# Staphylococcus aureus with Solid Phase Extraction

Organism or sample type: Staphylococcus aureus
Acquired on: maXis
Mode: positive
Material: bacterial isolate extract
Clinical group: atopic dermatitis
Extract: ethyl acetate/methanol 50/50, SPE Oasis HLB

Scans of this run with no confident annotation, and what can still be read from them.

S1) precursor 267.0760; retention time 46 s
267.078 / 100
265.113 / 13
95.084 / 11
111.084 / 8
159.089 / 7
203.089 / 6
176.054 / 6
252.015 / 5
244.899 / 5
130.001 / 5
C10H16N2NaO3S+; most likely C10H16N2O3S as [M+Na]+. No structure assigned. This ion alone may not settle the call.

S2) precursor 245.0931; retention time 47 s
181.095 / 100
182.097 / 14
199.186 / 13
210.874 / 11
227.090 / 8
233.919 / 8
C10H17N2O3S+; most likely C10H16N2O3S as [M+H]+. No structure assigned. This scan alone may not settle the call.
Chance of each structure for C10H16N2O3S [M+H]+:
Cyclo(L-Pro-OMet), C[S+]([O-])CCC1NC(=O)C2CCCN2C1=O 23%
none of these 77%

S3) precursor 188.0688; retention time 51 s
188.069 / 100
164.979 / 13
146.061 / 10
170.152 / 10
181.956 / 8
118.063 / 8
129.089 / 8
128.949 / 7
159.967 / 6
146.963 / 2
Ion formula C11H10NO2+; adduct and structure open. This scan alone may not settle the call.

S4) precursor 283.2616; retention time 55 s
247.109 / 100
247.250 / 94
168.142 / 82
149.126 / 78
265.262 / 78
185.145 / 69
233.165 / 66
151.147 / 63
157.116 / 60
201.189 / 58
Best ion formula, uncertain: C18H35O2+. This scan alone may not settle the call. Much of the strong signal is not assigned to this ion.

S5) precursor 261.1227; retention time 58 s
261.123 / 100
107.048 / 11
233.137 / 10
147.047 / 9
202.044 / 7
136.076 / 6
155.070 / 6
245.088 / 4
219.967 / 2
Main product ions: 155.070 C8H11O3+, 136.076 C8H10NO+, 107.048 C7H7O+. [M+H]+ of C14H16N2O3; a weak lead is cyclo(tyrosyl-prolyl), O=C1NC(Cc2ccc(O)cc2)C(=O)N2CCCC12 or something close to it.

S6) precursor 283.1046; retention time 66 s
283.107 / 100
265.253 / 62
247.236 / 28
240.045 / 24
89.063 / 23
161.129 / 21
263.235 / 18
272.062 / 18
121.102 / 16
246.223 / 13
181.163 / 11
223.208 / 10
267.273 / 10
Ion formula C14H16N2NaO3+; adduct and structure open. This ion alone may not settle the call. Much of the strong signal is not assigned to this ion.

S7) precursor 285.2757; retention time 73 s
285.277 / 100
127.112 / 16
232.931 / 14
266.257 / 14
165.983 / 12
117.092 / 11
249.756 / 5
Best ion formula, uncertain: C18H37O2+. This scan alone may not settle the call.
Chance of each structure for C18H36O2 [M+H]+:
octyl decanoate, CCCCCCCCCC(=O)OCCCCCCCC 22%
6-methylheptyl decanoate, CCCCCCCCCC(=O)OCCCCCC(C)C 5%
2-ethylhexyl decanoate, CCCCCCCCCC(=O)OCC(CC)CCCC 4%
none of these 69%

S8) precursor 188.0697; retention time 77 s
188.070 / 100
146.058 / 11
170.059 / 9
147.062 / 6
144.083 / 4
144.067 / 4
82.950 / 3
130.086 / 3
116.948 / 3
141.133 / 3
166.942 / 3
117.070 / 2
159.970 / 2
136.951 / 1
Peaks explained: 170.059 C11H8NO+, 117.070 C9H9+. Ion formula C11H10NO2+; adduct and structure open.

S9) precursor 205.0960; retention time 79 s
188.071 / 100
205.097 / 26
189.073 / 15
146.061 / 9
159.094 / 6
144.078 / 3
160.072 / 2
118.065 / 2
[M+H]+ of C11H12N2O2, probably Tryptophan, NC(Cc1c[nH]c2ccccc12)C(=O)O. This scan alone may not settle the call.
Chance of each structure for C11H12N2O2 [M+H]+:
Tryptophan, NC(Cc1c[nH]c2ccccc12)C(=O)O 71%
none of these 29%

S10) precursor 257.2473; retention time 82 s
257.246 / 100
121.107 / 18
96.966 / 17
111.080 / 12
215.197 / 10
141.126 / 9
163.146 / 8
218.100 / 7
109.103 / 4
Best ion formula, uncertain: C16H33O2+. This scan alone may not settle the call.

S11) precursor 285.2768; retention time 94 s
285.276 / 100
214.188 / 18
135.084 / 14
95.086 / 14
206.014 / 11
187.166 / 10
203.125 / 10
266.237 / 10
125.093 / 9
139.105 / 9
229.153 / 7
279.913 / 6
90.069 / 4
Best ion formula, uncertain: C18H37O2+. This scan alone may not settle the call.

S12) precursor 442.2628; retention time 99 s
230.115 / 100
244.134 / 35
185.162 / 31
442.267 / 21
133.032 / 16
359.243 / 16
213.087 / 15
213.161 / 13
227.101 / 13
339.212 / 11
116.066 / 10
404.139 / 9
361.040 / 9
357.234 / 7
C20H36N5O6+; most likely C20H35N5O6 as [M+H]+. No structure assigned. This scan alone may not settle the call.
Chance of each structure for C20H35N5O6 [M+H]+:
CCC(C)C(N)C(=O)NC(C(=O)N1CCCC1C(=O)NC(CC(N)=O)C(=O)O)C(C)C (in silico) 8%
CC(C)CC(N)C(=O)NC(C(=O)N1CCCC1C(=O)NC(CC(N)=O)C(=O)O)C(C)C (in silico) 4%
none of these 88%

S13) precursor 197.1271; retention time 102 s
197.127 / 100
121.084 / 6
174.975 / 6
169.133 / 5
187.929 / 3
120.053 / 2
Ion formula C10H17N2O2+; adduct and structure open. This scan alone may not settle the call.

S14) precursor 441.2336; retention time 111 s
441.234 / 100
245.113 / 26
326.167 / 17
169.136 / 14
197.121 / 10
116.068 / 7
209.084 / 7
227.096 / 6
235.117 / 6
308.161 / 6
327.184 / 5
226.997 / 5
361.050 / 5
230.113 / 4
C20H33N4O7+; most likely C20H32N4O7 as [M+H]+. No structure assigned. This scan alone may not settle the call.

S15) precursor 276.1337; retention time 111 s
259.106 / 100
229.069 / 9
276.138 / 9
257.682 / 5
[M+H]+ of C14H17N3O3; a weak lead is Cyclo(S-Phe-S-Gln), NC(=O)CCC1NC(=O)C(Cc2ccccc2)NC1=O or something close to it. Likely class: Carboxylic acids and derivatives. This scan alone may not settle the call.
Chance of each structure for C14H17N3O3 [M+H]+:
Cyclo(S-Phe-S-Gln), NC(=O)CCC1NC(=O)C(Cc2ccccc2)NC1=O 59%
none of these 41%

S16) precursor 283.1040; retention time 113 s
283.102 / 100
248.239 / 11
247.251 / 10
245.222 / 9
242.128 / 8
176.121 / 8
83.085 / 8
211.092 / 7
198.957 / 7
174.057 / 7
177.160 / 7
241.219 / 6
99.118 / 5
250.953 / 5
Ion formula C14H16N2NaO3+; adduct and structure open. This ion alone may not settle the call.

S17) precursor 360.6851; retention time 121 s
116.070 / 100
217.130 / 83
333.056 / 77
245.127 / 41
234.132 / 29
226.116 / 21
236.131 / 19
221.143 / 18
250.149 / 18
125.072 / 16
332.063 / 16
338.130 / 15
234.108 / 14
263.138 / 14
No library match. Formula: undetermined. Small ions: 116.070 C5H10NO2+.

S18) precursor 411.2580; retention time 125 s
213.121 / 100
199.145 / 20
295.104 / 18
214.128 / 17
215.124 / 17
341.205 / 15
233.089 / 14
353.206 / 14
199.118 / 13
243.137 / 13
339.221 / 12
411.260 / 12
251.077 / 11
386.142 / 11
Likely CC(C)C(N)C(=O)NC(C(=O)N1CCCC1C(=O)N1CCCC1C(=O)O)C(C)C or a close isomer (C20H34N4O5, [M+H]+). Likely class: Polypeptides. This scan alone may not settle the call.
Chance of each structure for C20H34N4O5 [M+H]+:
CC(C)C(N)C(=O)NC(C(=O)N1CCCC1C(=O)N1CCCC1C(=O)O)C(C)C 73%
none of these 27%

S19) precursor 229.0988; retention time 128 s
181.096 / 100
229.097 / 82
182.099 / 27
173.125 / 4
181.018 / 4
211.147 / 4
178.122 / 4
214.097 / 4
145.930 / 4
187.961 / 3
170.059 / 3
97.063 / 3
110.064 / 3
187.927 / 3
[M+H]+ of C10H16N2O2S; a weak lead is cyclo(methionylpropyl), CSCCC1NC(=O)C2CCCN2C1=O or something close to it. Likely class: Carboxylic acids and derivatives. This scan alone may not settle the call.
Chance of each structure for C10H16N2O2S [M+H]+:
cyclo(methionylpropyl), CSCCC1NC(=O)C2CCCN2C1=O 58%
none of these 42%

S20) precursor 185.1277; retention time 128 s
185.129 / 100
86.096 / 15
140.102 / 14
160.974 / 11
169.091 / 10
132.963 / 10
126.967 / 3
Best ion formula, uncertain: C9H17N2O2+.

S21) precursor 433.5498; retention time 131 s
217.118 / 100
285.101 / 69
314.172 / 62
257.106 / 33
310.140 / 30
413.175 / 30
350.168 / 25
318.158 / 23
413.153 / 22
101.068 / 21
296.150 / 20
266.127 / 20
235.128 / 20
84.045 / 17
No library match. Formula: undetermined. Small ions: 84.045 C4H6NO+.

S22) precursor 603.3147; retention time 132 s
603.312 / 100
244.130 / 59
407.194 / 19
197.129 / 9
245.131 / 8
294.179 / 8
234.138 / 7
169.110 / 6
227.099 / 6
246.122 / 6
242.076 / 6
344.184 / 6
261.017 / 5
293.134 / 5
Assigned ions: 246.122 C13H16N3O2+, 242.076 C9H12N3O5+, 197.129 C10H17N2O2+. Best ion formula, uncertain: C29H43N6O8+.
Chance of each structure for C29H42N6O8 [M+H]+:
CC(C)C(N)C(=O)N1CCCC1C(=O)NC(Cc1ccc(O)cc1)C(=O)N1CCCC1C(=O)NC(CCC(N)=O)C(=O)O 38%
none of these 62%

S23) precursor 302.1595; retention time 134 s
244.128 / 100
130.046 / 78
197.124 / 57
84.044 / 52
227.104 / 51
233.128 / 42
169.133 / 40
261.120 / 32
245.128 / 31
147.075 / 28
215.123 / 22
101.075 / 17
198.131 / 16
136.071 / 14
Best ion formula, uncertain: C14H24NO6+. This scan alone may not settle the call.

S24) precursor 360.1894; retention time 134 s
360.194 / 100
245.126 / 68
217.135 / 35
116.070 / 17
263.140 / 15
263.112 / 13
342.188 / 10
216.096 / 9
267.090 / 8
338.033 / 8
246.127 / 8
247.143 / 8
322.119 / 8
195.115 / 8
[M+H]+ of C19H25N3O4; a weak lead is Pro-Phe-Pro, O=C(NC(Cc1ccccc1)C(=O)N1CCCC1C(=O)O)C1CCCN1 or something close to it. Likely class: Polypeptides. This scan alone may not settle the call.
Chance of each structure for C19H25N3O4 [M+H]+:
Pro-Phe-Pro, O=C(NC(Cc1ccccc1)C(=O)N1CCCC1C(=O)O)C1CCCN1 65%
Phe-Pro-Pro, NC(Cc1ccccc1)C(=O)N1CCCC1C(=O)N1CCCC1C(=O)O 7%
none of these 28%

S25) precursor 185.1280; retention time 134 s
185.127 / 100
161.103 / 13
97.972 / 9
Best ion formula, uncertain: C9H17N2O2+. This scan alone may not settle the call.

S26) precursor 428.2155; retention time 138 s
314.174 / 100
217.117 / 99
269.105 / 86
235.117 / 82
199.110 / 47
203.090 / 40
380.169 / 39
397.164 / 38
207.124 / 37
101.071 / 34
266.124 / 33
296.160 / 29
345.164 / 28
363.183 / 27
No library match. Candidate ion formulas, none certain: C23H30N3O5+ 0.14. Small ions: 101.071 C4H9N2O+.

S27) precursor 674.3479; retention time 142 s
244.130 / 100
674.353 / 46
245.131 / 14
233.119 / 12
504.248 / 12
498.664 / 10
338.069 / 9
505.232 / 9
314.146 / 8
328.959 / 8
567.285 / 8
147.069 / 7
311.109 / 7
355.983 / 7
C32H48N7O9+; most likely C32H47N7O9 as [M+H]+. No structure assigned. This scan alone may not settle the call.
Chance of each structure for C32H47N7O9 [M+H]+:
CC(N)C(=O)NC(C(=O)N1CCCC1C(=O)NC(Cc1ccc(O)cc1)C(=O)N1CCCC1C(=O)NC(CCC(N)=O)C(=O)O)C(C)C 29%
none of these 71%

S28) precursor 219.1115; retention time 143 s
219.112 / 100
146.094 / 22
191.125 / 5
Ion formula C12H15N2O2+; adduct and structure open. Likely class: Carboxylic acids and derivatives. This scan alone may not settle the call.
Chance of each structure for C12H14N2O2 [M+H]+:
Cyclo(L-Phe-Ala), CC1NC(=O)C(Cc2ccccc2)NC1=O 41%
none of these 59%

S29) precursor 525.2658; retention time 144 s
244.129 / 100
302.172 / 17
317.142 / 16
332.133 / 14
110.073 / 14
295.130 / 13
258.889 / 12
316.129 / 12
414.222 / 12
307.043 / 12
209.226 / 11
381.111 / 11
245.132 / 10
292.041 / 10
C23H37N6O8+; most likely C23H36N6O8 as [M+H]+. No structure assigned. Likely class: Polypeptides. This scan alone may not settle the call.
